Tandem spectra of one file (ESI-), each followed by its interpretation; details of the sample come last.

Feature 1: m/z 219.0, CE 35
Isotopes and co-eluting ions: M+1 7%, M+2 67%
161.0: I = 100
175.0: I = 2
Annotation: The ion is C8H5Cl2O3-. This scan alone may not settle the call. tR 1898 s.

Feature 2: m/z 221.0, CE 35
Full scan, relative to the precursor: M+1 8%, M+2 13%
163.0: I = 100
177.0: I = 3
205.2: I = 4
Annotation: Ion formula probably C8H5Cl2O3-. What was isolated is the M+2 isotope of that ion. tR 1898 s.

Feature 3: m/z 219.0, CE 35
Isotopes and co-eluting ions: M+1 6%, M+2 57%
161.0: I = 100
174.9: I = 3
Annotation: Tentatively 2,4-Dichlorophenoxyacetic acid, O=C(O)COc1ccc(Cl)cc1Cl (C8H6Cl2O3, [M-H]-). tR 1900 s.

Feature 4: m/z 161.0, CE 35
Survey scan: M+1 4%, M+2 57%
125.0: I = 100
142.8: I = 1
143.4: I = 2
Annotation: Ion formula probably C6H3Cl2O-. Possibly formed in the source. tR 1900 s.

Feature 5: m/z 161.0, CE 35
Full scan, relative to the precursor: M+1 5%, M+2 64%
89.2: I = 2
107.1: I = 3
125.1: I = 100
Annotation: Ion formula probably C6H3Cl2O-. Possibly formed in the source. tR 1902 s.

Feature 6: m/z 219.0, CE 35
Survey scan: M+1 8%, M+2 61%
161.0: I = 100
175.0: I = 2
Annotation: Ion formula probably C8H5Cl2O3-. tR 1903 s.

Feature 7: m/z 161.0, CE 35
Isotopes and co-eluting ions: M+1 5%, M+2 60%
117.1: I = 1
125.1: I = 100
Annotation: The ion is C6H3Cl2O-. Possibly formed in the source. tR 1904 s.

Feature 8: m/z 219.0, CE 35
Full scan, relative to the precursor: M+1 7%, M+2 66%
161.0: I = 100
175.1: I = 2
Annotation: Ion formula probably C8H5Cl2O3-. tR 1905 s.

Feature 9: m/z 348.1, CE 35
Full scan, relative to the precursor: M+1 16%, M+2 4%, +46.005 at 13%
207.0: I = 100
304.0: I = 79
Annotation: Tentatively Ampicillin, CC1(C)SC2C(NC(=O)C(N)c3ccccc3)C(=O)N2C1C(=O)O or a related isomer (C16H19N3O4S, [M-H]-). This scan alone may not settle the call. tR 1906 s.
Chance of each structure for C16H19N3O4S [M-H]-: 68% Ampicillin, CC1(C)SC2C(NC(=O)C(N)c3ccccc3)C(=O)N2C1C(=O)O; 3% Penicillin T, CC1(C)SC2C(NC(=O)Cc3ccc(N)cc3)C(=O)N2C1C(=O)O; 29% none of these

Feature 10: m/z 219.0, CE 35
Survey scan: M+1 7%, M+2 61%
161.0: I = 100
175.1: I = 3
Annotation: Ion formula probably C8H5Cl2O3-. tR 1907 s.

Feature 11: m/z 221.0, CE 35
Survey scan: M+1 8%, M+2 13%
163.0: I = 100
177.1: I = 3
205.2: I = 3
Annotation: Ion formula probably C8H5Cl2O3-. What was isolated is the M+2 isotope of that ion. tR 1907 s.

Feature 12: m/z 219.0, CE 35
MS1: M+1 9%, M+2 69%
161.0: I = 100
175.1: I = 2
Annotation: Tentatively 2,4-Dichlorophenoxyacetic acid, O=C(O)COc1ccc(Cl)cc1Cl or a related isomer (C8H6Cl2O3, [M-H]-). Likely class: Benzene and substituted derivatives. tR 1908 s.
Chance of each structure for C8H6Cl2O3 [M-H]-: 33% 2,4-Dichlorophenoxyacetic acid, O=C(O)COc1ccc(Cl)cc1Cl; 4% 3,4-dichlorophenoxyacetic acid, O=C(O)COc1ccc(Cl)c(Cl)c1; 63% none of these

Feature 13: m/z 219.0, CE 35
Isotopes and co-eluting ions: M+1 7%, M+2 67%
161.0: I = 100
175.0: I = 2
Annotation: The ion is C8H5Cl2O3-. This scan alone may not settle the call. tR 1910 s.

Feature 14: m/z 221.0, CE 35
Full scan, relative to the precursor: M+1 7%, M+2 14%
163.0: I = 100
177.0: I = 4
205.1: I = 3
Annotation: Ion formula probably C8H5Cl2O3-. What was isolated is the M+2 isotope of that ion. tR 1911 s.

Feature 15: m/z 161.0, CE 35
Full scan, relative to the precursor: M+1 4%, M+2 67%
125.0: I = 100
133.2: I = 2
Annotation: Ion formula probably C6H3Cl2O-. Possibly formed in the source. tR 1911 s.

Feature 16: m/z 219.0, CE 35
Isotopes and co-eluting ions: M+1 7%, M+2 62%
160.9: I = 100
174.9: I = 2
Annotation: The ion is C8H5Cl2O3-. This scan alone may not settle the call. tR 1912 s.

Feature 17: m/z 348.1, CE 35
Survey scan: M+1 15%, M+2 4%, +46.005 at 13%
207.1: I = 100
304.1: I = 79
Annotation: Tentatively Ampicillin, CC1(C)SC2C(NC(=O)C(N)c3ccccc3)C(=O)N2C1C(=O)O or a related isomer (C16H19N3O4S, [M-H]-). This scan alone may not settle the call. tR 1913 s.
Chance of each structure for C16H19N3O4S [M-H]-: 68% Ampicillin, CC1(C)SC2C(NC(=O)C(N)c3ccccc3)C(=O)N2C1C(=O)O; 3% Penicillin T, CC1(C)SC2C(NC(=O)Cc3ccc(N)cc3)C(=O)N2C1C(=O)O; 29% none of these

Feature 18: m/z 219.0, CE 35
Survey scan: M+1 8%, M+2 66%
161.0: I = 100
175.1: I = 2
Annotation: Ion formula probably C8H5Cl2O3-. This scan alone may not settle the call. tR 1914 s.

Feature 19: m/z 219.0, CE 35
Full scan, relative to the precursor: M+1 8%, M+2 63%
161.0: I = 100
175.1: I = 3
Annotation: Ion formula probably C8H5Cl2O3-. This scan alone may not settle the call. tR 1916 s.

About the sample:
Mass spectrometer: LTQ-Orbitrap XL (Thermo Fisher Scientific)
This injection: blank injection
Title: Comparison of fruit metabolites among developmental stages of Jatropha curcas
